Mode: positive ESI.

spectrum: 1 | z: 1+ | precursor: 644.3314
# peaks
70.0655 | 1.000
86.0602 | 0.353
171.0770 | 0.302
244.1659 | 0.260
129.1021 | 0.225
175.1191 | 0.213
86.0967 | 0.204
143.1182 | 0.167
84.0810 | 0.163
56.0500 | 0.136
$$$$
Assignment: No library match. No formula scored well. Fragments with one fitting formula: 171.0770 C7H11N2O3+, 143.1182 C7H15N2O+, 129.1021 C6H13N2O+, 86.0967 C5H12N+, 86.0602 C4H8NO+, 84.0810 C5H10N+, 70.0655 C4H8N+, 56.0500 C3H6N+. Commonly read as 86.0967 (leucine or isoleucine immonium), 84.0810 (lysine or pipecolate immonium), 70.0655 (proline immonium), though other structures fit. RT = 91 s

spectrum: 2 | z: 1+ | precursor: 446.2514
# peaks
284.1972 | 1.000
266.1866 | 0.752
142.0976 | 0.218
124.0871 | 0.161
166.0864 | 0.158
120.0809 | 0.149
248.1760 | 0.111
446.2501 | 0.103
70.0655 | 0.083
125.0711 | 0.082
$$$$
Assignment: Tentative composition C20H36N3O8+. This scan alone may not settle the call. Confidence 0.69. RT = 105 s.
Peak formulas, by exact mass: 70.0655: C4H8N+; 120.0809: C8H10N+; 124.0871: C6H10N3+; 125.0711: C6H9N2O+; 142.0976: C6H12N3O+; 166.0864: C9H12NO2+; 248.1760: C14H22N3O+; 266.1866: C14H24N3O2+; 284.1972: C14H26N3O3+; 446.2501: C20H36N3O8+ precursor

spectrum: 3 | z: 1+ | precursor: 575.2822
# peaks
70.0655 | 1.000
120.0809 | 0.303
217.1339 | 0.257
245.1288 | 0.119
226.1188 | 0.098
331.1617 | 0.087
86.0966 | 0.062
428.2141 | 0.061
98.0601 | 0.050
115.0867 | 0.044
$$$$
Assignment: Likely NC(=O)CCC(NC(=O)C1CCCN1C(=O)C1CCCN1C(=O)C(N)Cc1ccccc1)C(=O)NC(CO)C(=O)O or a close isomer (C27H38N6O8, [M+H]+). Likely class: Polypeptides. Confidence 0.74. RT = 74 s.
Possible structures for C27H38N6O8 [M+H]+ (probability): NC(=O)CCC(NC(=O)C1CCCN1C(=O)C1CCCN1C(=O)C(N)Cc1ccccc1)C(=O)NC(CO)C(=O)O, p=0.74; other, p=0.26
Peak formulas, by exact mass: 70.0655: C4H8N+; 86.0966: C5H12N+; 98.0601: C5H8NO+; 115.0867: C5H11N2O+; 120.0809: C8H10N+; 217.1339: C13H17N2O+; 226.1188: C10H16N3O3+; 245.1288: C14H17N2O2+; 331.1617: C13H23N4O6+; 428.2141: C18H30N5O7+

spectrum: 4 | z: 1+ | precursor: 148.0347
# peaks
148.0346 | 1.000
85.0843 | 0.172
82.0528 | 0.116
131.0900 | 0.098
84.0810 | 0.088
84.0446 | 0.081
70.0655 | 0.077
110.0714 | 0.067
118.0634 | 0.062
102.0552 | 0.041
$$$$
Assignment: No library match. No formula scored well. RT = 64 s

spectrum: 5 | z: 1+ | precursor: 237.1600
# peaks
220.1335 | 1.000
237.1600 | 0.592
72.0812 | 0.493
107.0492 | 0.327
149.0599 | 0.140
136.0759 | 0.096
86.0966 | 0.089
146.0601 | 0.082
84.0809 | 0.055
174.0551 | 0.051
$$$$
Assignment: Likely N-(4-aminobutyl)-3-(4-hydroxyphenyl)propanimidic acid, NCCCCNC(=O)CCc1ccc(O)cc1 (C13H20N2O2, [M+H]+). Confidence 0.74. RT = 104 s.
Possible structures for C13H20N2O2 [M+H]+ (probability): N-(4-aminobutyl)-3-(4-hydroxyphenyl)propanimidic acid, NCCCCNC(=O)CCc1ccc(O)cc1, p=0.74; other, p=0.26
Peak formulas, by exact mass: 72.0812: C4H10N+; 84.0809: C5H10N+; 86.0966: C5H12N+; 107.0492: C7H7O+ hydroxybenzyl; 136.0759: C8H10NO+; 149.0599: C9H9O2+ (loss of C4H12N2); 220.1335: C13H18NO2+ (loss of NH3); 237.1600: C13H21N2O2+ precursor

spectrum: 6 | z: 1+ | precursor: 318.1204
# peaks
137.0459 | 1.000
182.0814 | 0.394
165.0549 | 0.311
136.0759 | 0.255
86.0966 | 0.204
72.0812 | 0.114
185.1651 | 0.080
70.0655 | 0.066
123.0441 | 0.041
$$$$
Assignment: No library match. Formula candidates: C14H16N5O4+ (score 0.24, explains 89%). Fragments with one fitting formula: 137.0459 C5H5N4O+, 136.0759 C8H10NO+, 86.0966 C5H12N+, 72.0812 C4H10N+, 70.0655 C4H8N+. Commonly read as 136.0759 (tyrosine immonium), 86.0966 (leucine or isoleucine immonium), though other structures fit. RT = 88 s

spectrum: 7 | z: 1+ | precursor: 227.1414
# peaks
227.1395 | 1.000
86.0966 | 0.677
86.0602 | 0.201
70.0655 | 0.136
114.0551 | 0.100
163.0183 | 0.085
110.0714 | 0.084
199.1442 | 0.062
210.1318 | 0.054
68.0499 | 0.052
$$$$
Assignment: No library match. No formula scored well. Fragments with one fitting formula: 70.0655 C4H8N+, 68.0499 C4H6N+. Commonly read as 70.0655 (proline immonium), though other structures fit. RT = 38 s

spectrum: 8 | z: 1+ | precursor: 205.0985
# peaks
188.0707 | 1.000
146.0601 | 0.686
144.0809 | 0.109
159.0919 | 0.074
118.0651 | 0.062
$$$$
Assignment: Likely Tryptophan, NC(Cc1c[nH]c2ccccc12)C(=O)O (C11H12N2O2, [M+H]+). Likely class: Indoles and derivatives. Confidence 0.84. RT = 38 s.
Possible structures for C11H12N2O2 [M+H]+ (probability): Tryptophan, NC(Cc1c[nH]c2ccccc12)C(=O)O, p=0.84; other, p=0.16
Peak formulas, by exact mass: 118.0651: C8H8N+ (loss of C3H5NO2); 144.0809: C10H10N+ (loss of CH3NO2); 146.0601: C9H8NO+ (loss of C2H5NO); 159.0919: C10H11N2+ tryptophan immonium; 188.0707: C11H10NO2+ (loss of NH3)

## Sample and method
Source given for the study: 818|Bacteroides thetaiotaomicron
Mass spectrometer: Q Exactive
Preparation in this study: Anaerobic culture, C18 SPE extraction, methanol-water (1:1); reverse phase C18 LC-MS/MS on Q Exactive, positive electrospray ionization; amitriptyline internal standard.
Run details: medium: PSB; extract: C18 SPE, methanol-water (1:1); time: 72 h; treatment: Tomato extract; method: C18 reverse phase, positive mode, Q Exactive
Title: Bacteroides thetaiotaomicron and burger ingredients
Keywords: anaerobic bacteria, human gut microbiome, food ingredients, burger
